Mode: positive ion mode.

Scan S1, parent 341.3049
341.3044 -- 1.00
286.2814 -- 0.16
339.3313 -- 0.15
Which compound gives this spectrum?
Best ion formula, uncertain: C21H41O3+. May be an in-source fragment. RT = 9.4 min

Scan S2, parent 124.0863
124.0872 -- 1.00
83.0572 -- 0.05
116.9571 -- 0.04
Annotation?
Best ion formula, uncertain: C6H10N3+. This scan alone may not settle the call. RT = 9.7 min

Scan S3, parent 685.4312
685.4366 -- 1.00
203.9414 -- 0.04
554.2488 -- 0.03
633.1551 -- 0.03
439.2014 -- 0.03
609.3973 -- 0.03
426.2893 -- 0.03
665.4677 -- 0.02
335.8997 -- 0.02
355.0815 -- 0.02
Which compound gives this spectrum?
Ion formula C42H63NaO4P+; adduct and structure open. This ion alone may not settle the call. RT = 9.0 min

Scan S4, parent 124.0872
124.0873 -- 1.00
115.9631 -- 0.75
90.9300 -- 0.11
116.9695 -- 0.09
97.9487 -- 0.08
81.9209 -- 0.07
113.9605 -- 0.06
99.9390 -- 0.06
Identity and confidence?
Best ion formula, uncertain: C6H10N3+. This scan alone may not settle the call. RT = 9.9 min

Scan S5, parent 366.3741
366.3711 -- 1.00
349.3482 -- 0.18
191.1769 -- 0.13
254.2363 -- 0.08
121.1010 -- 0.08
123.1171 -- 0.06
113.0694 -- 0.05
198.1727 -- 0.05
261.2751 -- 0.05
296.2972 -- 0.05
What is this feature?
Best ion formula, uncertain: C24H48NO+. This scan alone may not settle the call. RT = 9.0 min

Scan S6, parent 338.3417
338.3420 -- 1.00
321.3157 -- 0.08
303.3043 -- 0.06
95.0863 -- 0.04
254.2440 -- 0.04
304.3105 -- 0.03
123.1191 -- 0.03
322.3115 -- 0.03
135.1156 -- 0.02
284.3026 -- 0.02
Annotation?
Likely the lipid FA 22:1 amide (C22H43NO, [M+H]+). RT = 8.5 min

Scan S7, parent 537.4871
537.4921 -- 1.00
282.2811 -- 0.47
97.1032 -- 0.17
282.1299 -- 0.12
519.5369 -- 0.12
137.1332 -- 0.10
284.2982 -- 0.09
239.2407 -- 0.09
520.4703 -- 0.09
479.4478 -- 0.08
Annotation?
Best ion formula, uncertain: C34H65O4+. This ion alone may not settle the call. RT = 9.1 min

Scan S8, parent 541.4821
285.2433 -- 1.00 = C17H33O3+
523.4713 -- 0.61 = C33H63O4+ (loss of H2O)
313.2721 -- 0.47 = C19H37O3+
299.2562 -- 0.19 = C18H35O3+
524.4889 -- 0.13
300.2491 -- 0.10
314.2763 -- 0.10
524.3992 -- 0.08
286.2444 -- 0.08
109.1017 -- 0.07 = C8H13+
Which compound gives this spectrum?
Likely formula C33H64O5 ([M+H]+, ion C33H65O5+). This scan alone may not settle the call. RT = 8.9 min

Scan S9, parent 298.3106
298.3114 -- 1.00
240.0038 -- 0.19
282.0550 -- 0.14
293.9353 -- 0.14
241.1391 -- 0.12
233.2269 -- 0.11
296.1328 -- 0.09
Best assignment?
Best ion formula, uncertain: C19H40NO+. RT = 8.7 min

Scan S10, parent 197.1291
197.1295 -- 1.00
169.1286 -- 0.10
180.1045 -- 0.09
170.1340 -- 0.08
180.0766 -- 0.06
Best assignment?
Best ion formula, uncertain: C10H17N2O2+. This scan alone may not settle the call. RT = 8.7 min

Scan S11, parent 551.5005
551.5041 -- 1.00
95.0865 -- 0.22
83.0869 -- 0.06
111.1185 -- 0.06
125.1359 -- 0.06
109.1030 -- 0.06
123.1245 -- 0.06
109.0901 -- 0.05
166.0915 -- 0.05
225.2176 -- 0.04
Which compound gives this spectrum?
Best ion formula, uncertain: C35H67O4+. RT = 9.3 min

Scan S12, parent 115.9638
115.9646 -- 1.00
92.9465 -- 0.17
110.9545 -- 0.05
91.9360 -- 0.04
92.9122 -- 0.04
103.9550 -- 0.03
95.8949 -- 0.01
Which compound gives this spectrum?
Reads as inorganic or metal-containing ion. This scan alone may not settle the call. RT = 10.0 min

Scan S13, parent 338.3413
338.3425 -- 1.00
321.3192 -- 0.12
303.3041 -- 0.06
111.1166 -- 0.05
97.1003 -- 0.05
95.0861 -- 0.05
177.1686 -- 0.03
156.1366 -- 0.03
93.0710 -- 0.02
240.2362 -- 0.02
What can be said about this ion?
Ion formula C22H44NO+; adduct and structure open. RT = 8.5 min

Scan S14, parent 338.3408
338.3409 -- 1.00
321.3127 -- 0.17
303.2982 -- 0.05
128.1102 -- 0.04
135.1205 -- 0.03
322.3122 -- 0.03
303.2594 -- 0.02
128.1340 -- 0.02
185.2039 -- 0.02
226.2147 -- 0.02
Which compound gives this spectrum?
Likely the lipid FA 22:1 amide (C22H43NO, [M+H]+). RT = 8.6 min

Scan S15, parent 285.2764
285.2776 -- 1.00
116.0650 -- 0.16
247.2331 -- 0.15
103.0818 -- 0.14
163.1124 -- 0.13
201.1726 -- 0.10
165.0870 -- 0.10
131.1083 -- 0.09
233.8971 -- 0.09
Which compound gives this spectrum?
Ion formula C18H37O2+; adduct and structure open. This scan alone may not settle the call. RT = 8.2 min

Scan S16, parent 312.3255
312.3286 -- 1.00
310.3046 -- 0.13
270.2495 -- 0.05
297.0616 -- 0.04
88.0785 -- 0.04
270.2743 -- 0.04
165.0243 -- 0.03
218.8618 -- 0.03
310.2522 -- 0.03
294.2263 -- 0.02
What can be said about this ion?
Best ion formula, uncertain: C20H42NO+. This scan alone may not settle the call. RT = 8.1 min

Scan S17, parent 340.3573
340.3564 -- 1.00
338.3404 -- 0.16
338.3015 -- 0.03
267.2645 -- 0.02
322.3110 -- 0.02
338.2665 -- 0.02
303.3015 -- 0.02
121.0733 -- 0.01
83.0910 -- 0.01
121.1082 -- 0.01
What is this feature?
Best ion formula, uncertain: C22H46NO+. This scan alone may not settle the call. RT = 8.7 min

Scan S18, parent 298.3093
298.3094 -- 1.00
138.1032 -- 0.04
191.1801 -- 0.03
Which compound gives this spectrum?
Ion formula C19H40NO+; adduct and structure open. This scan alone may not settle the call. RT = 8.6 min

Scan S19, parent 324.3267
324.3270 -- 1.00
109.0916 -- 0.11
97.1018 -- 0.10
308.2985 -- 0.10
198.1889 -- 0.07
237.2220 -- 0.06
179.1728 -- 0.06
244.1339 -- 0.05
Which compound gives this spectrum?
Best ion formula, uncertain: C21H42NO+. This scan alone may not settle the call. RT = 8.2 min

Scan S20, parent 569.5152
299.2600 -- 1.00 = C18H35O3+
327.2897 -- 0.68 = C20H39O3+
551.5007 -- 0.66 = C35H67O4+ (loss of H2O)
299.2243 -- 0.15 = C17H31O4+
567.4586 -- 0.15
552.4838 -- 0.14
553.5233 -- 0.13
300.2591 -- 0.13
310.3256 -- 0.12
211.1349 -- 0.12 = C12H19O3+
Which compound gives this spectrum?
Best ion formula, uncertain: C35H69O5+. RT = 9.3 min

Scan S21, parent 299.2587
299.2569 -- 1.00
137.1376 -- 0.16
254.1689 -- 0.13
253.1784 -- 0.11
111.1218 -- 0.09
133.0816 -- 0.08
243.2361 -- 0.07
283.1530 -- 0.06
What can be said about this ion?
Best ion formula, uncertain: C18H35O3+. This scan alone may not settle the call. RT = 9.6 min

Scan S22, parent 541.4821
299.2591 -- 1.00 = C18H35O3+
523.4687 -- 0.30 = C33H63O4+ (loss of H2O)
300.2628 -- 0.24
524.4753 -- 0.14
327.2942 -- 0.05
109.1016 -- 0.04 = C8H13+
243.2402 -- 0.04
207.2088 -- 0.04 = C15H27+
283.2814 -- 0.04
137.1300 -- 0.04
What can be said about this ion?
Likely formula C33H64O5 ([M+H]+, ion C33H65O5+). Class: Glycerolipids. RT = 8.8 min

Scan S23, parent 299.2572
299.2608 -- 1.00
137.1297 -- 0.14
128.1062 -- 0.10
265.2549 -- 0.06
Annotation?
Best ion formula, uncertain: C18H35O3+. This scan alone may not settle the call. RT = 9.6 min

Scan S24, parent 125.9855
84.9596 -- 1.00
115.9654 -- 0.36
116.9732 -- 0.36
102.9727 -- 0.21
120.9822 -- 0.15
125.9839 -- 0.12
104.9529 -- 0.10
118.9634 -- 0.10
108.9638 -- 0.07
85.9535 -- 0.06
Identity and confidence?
Reads as inorganic or metal-containing ion. RT = 10.0 min

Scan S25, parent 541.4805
313.2716 -- 1.00 = C19H37O3+
285.2462 -- 0.90
523.4710 -- 0.72 = C33H63O4+ (loss of H2O)
299.2592 -- 0.45 = C18H35O3+
524.4813 -- 0.34
314.2776 -- 0.22
286.2480 -- 0.15
109.1029 -- 0.10 = C8H13+
538.5313 -- 0.08
239.2381 -- 0.08 = C16H31O+
What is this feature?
Likely formula C33H64O5 ([M+H]+, ion C33H65O5+). This scan alone may not settle the call. RT = 8.9 min

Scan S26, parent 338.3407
338.3409 -- 1.00 = C22H44NO+ precursor
321.3145 -- 0.14 = C22H41O+ (loss of NH3)
303.3060 -- 0.04 = C22H39+ (loss of H2O + NH3)
100.0790 -- 0.03
111.1176 -- 0.03 = C8H15+
254.2466 -- 0.03 = C16H32NO+ (loss of C6H12)
97.1024 -- 0.03 = C7H13+
268.2703 -- 0.03
95.0858 -- 0.03 = C7H11+
226.2196 -- 0.02
What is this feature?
Likely the lipid FA 22:1 amide (C22H43NO, [M+H]+). RT = 8.5 min

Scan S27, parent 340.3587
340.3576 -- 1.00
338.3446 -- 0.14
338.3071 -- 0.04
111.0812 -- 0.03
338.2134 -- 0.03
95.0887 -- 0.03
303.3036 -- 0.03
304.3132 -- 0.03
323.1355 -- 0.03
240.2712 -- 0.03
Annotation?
Ion formula C22H46NO+; adduct and structure open. This scan alone may not settle the call. RT = 9.0 min

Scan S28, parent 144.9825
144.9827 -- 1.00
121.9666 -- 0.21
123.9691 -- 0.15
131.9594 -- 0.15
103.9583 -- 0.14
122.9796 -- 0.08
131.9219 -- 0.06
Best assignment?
Reads as inorganic or metal-containing ion. RT = 9.8 min

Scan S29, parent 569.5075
285.2422 -- 1.00 = C17H33O3+
341.3042 -- 0.88 = C21H41O3+
551.4991 -- 0.73 = C35H67O4+ (loss of H2O)
299.2591 -- 0.50 = C18H35O3+
313.2781 -- 0.39
286.2515 -- 0.22
327.2691 -- 0.19
552.5114 -- 0.15
328.3058 -- 0.15
342.2914 -- 0.14
Identity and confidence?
Likely formula C35H68O5 ([M+H]+, ion C35H69O5+). Class: Glycerolipids. RT = 9.4 min

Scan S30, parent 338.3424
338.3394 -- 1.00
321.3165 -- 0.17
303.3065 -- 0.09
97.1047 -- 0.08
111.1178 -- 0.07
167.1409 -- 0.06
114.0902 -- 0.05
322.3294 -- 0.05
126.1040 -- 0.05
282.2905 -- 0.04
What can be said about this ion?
A weak lead: FA 22:1 amide, C22H43NO, [M+H]+. RT = 8.6 min

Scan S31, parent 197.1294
197.1267 -- 1.00 = C10H17N2O2+ precursor
91.0508 -- 0.10 = C2H7N2O2+ (loss of C8H10)
169.0966 -- 0.09 = C8H13N2O2+ (loss of C2H4)
169.1288 -- 0.08
Identity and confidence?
Likely formula C10H16N2O2 ([M+H]+, ion C10H17N2O2+). This scan alone may not settle the call. RT = 8.4 min

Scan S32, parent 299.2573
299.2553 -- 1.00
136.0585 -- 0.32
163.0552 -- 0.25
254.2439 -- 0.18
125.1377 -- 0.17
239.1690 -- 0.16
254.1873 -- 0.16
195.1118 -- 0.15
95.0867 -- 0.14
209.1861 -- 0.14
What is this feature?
Best ion formula, uncertain: C18H35O3+. This scan alone may not settle the call. RT = 8.9 min

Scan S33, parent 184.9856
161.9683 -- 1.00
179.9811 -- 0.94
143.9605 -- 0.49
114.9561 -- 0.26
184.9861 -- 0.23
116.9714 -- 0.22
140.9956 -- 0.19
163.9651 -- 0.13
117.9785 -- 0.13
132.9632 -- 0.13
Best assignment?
Reads as inorganic or metal-containing ion. RT = 10.0 min

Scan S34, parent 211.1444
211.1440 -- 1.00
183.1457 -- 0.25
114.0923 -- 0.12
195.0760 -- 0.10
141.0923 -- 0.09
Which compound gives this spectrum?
Best ion formula, uncertain: C11H19N2O2+. RT = 8.4 min

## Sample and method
Organism: Staphylococcus warneri
Acquired on: maXis
Material: bacterial culture supernatant extract
Setting: healthy human skin isolate
Medium: Tryptic Soy Broth
Extract: methanol
Title: Staphylococcus healthy skin isolates
